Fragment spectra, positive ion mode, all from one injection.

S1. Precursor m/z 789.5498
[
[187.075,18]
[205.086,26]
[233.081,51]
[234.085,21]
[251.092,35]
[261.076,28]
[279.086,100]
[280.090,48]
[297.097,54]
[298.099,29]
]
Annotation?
Tentative composition C44H78NaO10+. Eluted at 442 s.
Peaks:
  187.075 C12H11O2+
  205.086 C12H13O3+
  233.081 C13H13O4+
  251.092 C13H15O5+
  261.076 C14H13O5+
  279.086 C14H15O6+
  297.097 C14H17O7+

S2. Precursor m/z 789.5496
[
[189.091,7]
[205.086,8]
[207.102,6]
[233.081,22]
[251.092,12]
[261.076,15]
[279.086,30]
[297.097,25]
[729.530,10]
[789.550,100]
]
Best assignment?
Tentative composition C44H78NaO10+. Eluted at 438 s.
Peaks:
  189.091 C12H13O2+
  205.086 C12H13O3+
  207.102 C12H15O3+
  233.081 C13H13O4+
  251.092 C13H15O5+
  261.076 C14H13O5+
  279.086 C14H15O6+
  297.097 C14H17O7+
  789.550 precursor

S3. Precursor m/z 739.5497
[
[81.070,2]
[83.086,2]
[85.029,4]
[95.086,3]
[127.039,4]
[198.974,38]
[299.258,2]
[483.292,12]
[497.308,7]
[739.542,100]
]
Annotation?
Fragments with one fitting formula: 127.039 C6H7O3+, 95.086 C7H11+, 85.029 C4H5O2+, 83.086 C6H11+, 81.070 C6H9+. Eluted at 434 s.

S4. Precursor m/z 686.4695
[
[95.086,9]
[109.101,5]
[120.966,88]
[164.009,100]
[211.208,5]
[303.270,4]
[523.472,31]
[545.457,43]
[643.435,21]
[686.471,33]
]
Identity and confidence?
Fragments with one fitting formula: 109.101 C8H13+, 95.086 C7H11+. Eluted at 408 s.

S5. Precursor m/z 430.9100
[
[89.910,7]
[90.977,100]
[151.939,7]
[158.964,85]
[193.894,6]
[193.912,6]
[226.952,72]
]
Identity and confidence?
Reads as inorganic or metal-containing ion. Eluted at 390 s.

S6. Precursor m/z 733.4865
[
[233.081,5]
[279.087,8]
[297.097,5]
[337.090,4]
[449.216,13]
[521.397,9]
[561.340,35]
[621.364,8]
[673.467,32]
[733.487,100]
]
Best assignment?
Losses from the precursor: C2H4O2 to 673.467. Eluted at 371 s.

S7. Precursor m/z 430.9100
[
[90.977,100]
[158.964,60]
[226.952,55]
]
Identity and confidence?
Reads as inorganic or metal-containing ion. Eluted at 433 s.

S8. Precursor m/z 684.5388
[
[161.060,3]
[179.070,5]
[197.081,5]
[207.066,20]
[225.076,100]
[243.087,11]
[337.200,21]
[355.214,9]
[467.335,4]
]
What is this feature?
C39H74NO8+; most likely C39H70O8 as [M+NH4]+. No structure assigned. Eluted at 403 s.
Peaks:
  179.070 C10H11O3+
  197.081 C10H13O4+
  207.066 C11H11O4+
  225.076 C11H13O5+
  243.087 C11H15O6+

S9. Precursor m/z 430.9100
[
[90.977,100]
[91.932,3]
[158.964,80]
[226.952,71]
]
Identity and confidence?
Reads as inorganic or metal-containing ion. Eluted at 427 s.

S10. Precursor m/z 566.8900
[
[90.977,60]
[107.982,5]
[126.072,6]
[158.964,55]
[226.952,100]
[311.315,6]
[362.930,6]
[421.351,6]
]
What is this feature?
Reads as inorganic or metal-containing ion. Eluted at 451 s.

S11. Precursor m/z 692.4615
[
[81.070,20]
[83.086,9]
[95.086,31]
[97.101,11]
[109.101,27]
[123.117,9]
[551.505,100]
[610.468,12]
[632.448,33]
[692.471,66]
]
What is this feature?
Fragments with one fitting formula: 123.117 C9H15+, 109.101 C8H13+, 97.101 C7H13+, 95.086 C7H11+, 83.086 C6H11+, 81.070 C6H9+. Eluted at 371 s.

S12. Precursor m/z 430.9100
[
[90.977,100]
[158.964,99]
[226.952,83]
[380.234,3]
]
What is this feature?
Reads as inorganic or metal-containing ion. Eluted at 445 s.

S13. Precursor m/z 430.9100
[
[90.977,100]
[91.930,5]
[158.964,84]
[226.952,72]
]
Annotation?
Reads as inorganic or metal-containing ion. Eluted at 408 s.

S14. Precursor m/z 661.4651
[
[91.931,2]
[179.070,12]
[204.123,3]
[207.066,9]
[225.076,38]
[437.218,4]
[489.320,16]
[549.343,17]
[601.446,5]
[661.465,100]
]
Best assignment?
Tentative composition C37H66NaO8+. Eluted at 409 s.
Peaks:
  179.070 C10H11O3+
  207.066 C11H11O4+
  225.076 C11H13O5+
  489.320 C27H46NaO6+ (loss of C10H20O2)
  661.465 precursor

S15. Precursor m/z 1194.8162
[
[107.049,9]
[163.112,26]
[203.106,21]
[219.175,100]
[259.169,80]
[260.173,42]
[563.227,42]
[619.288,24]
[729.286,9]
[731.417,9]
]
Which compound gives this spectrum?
Likely Antioxidant 1010, CC(C)(C)c1cc(CCC(=O)OCC(COC(=O)CCc2cc(C(C)(C)C)c(O)c(C(C)(C)C)c2)(COC(=O)CCc2cc(C(C)(C)C)c(O)c(C(C)(C)C)c2)COC(=O)CCc2cc(C(C)(C)C)c(O)c(C(C)(C)C)c2)cc(C(C)(C)C)c1O (C73H108O12, [M+NH4]+). This ion alone may not settle the call. Eluted at 405 s.
Peaks:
  107.049 C7H7O+ hydroxybenzyl
  163.112 C11H15O+
  203.106 C13H15O2+
  219.175 C15H23O+
  259.169 C17H23O2+
  731.417 C44H59O9+

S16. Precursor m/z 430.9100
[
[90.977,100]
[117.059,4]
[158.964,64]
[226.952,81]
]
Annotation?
Reads as inorganic or metal-containing ion. Eluted at 415 s.

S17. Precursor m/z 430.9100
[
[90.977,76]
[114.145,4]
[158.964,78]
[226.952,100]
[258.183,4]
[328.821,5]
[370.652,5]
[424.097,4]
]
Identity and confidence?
Reads as inorganic or metal-containing ion. Eluted at 396 s.

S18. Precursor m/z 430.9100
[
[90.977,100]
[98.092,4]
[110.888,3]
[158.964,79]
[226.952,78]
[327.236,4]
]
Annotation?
Reads as inorganic or metal-containing ion. Eluted at 420 s.

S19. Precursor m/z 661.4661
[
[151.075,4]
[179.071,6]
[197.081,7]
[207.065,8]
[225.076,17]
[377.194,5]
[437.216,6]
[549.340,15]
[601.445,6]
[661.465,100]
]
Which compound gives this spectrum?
Candidate ion formulas, none certain: C37H66NaO8+ 0.14. Losses from the precursor: C2H4O2 to 601.445. Fragments with one fitting formula: 151.075 C9H11O2+. Eluted at 397 s.

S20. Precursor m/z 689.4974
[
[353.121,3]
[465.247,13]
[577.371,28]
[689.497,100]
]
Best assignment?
Candidate ion formulas, none certain: C39H70NaO8+ 0.21. Eluted at 426 s.

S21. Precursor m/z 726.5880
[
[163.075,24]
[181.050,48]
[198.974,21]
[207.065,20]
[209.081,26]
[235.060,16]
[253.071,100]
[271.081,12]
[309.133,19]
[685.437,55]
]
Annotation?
No confident match or formula. Eluted at 452 s.

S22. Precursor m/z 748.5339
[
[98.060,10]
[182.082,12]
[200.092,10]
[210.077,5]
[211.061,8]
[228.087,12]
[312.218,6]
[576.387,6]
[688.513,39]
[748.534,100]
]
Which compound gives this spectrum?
Tentative composition C41H75NNaO9+. Eluted at 388 s.
Peaks:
  98.060 C5H8NO+
  182.082 C9H12NO3+
  200.092 C9H14NO4+
  210.077 C10H12NO4+
  211.061 C10H11O5+
  228.087 C10H14NO5+
  312.218 C17H30NO4+
  576.387 C31H55NNaO7+ (loss of C10H20O2)
  688.513 C39H71NNaO7+ (loss of C2H4O2)
  748.534 precursor

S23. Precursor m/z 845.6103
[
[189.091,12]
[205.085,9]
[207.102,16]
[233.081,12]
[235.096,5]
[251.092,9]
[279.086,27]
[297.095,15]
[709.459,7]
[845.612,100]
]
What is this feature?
Unassigned. Eluted at 431 s.

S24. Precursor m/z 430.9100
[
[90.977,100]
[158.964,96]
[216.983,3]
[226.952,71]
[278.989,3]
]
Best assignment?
Reads as inorganic or metal-containing ion. Eluted at 440 s.

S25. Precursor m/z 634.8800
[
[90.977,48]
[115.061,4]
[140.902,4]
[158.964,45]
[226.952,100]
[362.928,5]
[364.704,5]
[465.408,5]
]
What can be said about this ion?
Reads as inorganic or metal-containing ion. Eluted at 442 s.

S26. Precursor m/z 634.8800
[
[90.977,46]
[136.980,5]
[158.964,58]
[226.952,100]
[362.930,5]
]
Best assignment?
Reads as inorganic or metal-containing ion. Eluted at 448 s.

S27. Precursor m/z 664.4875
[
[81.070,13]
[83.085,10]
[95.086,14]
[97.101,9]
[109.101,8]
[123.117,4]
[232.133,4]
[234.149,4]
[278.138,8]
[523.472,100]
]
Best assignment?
Fragments with one fitting formula: 109.101 C8H13+, 97.101 C7H13+, 95.086 C7H11+, 83.085 C6H11+, 81.070 C6H9+. Eluted at 377 s.

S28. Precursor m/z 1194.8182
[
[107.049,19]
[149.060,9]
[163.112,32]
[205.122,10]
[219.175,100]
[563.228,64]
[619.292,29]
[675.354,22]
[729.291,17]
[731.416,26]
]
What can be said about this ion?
Likely Antioxidant 1010, CC(C)(C)c1cc(CCC(=O)OCC(COC(=O)CCc2cc(C(C)(C)C)c(O)c(C(C)(C)C)c2)(COC(=O)CCc2cc(C(C)(C)C)c(O)c(C(C)(C)C)c2)COC(=O)CCc2cc(C(C)(C)C)c(O)c(C(C)(C)C)c2)cc(C(C)(C)C)c1O (C73H108O12, [M+NH4]+). Eluted at 403 s.
Peaks:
  107.049 C7H7O+ hydroxybenzyl
  149.060 C9H9O2+
  163.112 C11H15O+
  205.122 C13H17O2+
  219.175 C15H23O+
  675.354 C40H51O9+
  729.291 C41H45O12+
  731.416 C44H59O9+
Candidates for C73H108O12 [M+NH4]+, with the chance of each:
  0.85 Antioxidant 1010, CC(C)(C)c1cc(CCC(=O)OCC(COC(=O)CCc2cc(C(C)(C)C)c(O)c(C(C)(C)C)c2)(COC(=O)CCc2cc(C(C)(C)C)c(O)c(C(C)(C)C)c2)COC(=O)CCc2cc(C(C)(C)C)c(O)c(C(C)(C)C)c2)cc(C(C)(C)C)c1O
  0.15 none of these

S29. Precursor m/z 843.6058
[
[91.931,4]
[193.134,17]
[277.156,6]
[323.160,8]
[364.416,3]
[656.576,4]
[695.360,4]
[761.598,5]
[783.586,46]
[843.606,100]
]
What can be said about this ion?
Losses from the precursor: C2H4O2 to 783.586. Eluted at 392 s.

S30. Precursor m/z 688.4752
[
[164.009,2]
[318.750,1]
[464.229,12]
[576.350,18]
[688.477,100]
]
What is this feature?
Tentative composition C38H67NNaO8+. This ion alone may not settle the call. Eluted at 381 s.
Peaks:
  164.009 C6H5NaO4+•
  576.350 C30H51NNaO8+ (loss of C8H16)
  688.477 precursor

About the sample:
Organism or sample type: Bacillus subtilis
Mass spectrometer: Q Exactive
Preparation in this study: Cultures in LB at 30 C for 18 h; cells quenched in cold methanol, sonicated, dried, resuspended in 50% methanol with 1% formic acid; C18 Kinetex column, Q-Exactive positive DDA, resolution 17,500.
Study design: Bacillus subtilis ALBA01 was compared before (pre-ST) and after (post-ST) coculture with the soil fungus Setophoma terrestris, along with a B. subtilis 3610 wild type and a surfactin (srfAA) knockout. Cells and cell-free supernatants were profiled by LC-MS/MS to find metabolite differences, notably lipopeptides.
Medium: LB
Dataset: Bacilus subtilis fungus interaction II
